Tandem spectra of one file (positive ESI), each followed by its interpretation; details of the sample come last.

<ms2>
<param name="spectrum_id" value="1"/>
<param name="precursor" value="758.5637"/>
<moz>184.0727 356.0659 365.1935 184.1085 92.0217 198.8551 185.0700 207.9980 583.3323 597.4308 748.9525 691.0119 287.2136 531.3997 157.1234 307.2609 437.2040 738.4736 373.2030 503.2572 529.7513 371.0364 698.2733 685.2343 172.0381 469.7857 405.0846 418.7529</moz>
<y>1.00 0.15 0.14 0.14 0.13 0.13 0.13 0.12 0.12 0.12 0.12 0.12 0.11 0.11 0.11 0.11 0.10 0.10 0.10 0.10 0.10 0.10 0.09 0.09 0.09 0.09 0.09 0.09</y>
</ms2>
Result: Ion formula probably C42H81NO8P+. This scan alone may not settle the call. RT 482 s.

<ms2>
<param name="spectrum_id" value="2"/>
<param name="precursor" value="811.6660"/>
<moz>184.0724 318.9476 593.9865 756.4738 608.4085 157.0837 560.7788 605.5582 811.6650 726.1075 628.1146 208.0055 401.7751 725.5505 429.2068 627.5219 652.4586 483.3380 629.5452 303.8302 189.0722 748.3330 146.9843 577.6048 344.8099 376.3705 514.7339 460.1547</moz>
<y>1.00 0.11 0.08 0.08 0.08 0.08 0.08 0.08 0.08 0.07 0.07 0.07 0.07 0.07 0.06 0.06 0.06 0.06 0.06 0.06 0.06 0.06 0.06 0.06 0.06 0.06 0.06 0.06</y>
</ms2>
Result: C47H92N2O6P+; most likely C47H91N2O6P as [M+H]+. No structure assigned. Class: Sphingolipids. Estimated probability 0.77. RT 500 s.
Peak formulas, by exact mass: 146.9843 = C4H4O4P+; 184.0724 = C5H15NO4P+; 577.6048 = C38H77N2O+; 605.5582 = C38H73N2O3+; 627.5219 = C36H72N2O4P+ (C11H20O2 lost); 811.6650 = C47H92N2O6P+ precursor

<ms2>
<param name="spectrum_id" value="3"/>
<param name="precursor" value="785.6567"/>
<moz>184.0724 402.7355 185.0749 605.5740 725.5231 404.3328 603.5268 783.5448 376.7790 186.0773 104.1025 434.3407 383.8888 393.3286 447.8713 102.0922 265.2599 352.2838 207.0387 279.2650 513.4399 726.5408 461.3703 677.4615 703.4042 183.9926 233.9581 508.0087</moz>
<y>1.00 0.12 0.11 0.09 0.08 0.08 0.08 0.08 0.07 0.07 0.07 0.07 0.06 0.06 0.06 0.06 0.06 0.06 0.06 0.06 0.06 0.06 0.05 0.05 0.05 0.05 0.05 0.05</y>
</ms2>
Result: Tentatively the lipid SM 40:2;O2 (C45H89N2O6P, [M+H]+). Estimated probability 0.58. RT 537 s.
Peak formulas, by exact mass: 102.0922 = C5H12NO+; 184.0724 = C5H15NO4P+; 352.2838 = C21H38NO3+; 404.3328 = C29H42N+; 434.3407 = C23H49NO4P+

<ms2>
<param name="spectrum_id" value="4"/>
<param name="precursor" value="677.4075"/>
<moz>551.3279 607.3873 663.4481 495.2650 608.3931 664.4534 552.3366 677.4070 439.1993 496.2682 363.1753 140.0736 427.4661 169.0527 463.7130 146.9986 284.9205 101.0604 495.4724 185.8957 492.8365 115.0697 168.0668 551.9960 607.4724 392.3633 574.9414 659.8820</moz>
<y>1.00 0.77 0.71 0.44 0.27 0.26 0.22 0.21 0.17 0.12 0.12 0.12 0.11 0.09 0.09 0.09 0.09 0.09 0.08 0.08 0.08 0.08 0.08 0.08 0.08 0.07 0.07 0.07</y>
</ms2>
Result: Unknown. RT 589 s.

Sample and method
Source: Mus musculus
Instrument: maXis
Study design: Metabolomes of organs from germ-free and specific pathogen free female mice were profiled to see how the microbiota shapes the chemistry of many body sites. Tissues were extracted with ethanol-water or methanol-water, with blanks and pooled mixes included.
Extract: ethanol-water (9:1)
Sex: female
Method: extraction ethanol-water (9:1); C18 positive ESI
Health: healthy
Genotype: germ free
Dataset: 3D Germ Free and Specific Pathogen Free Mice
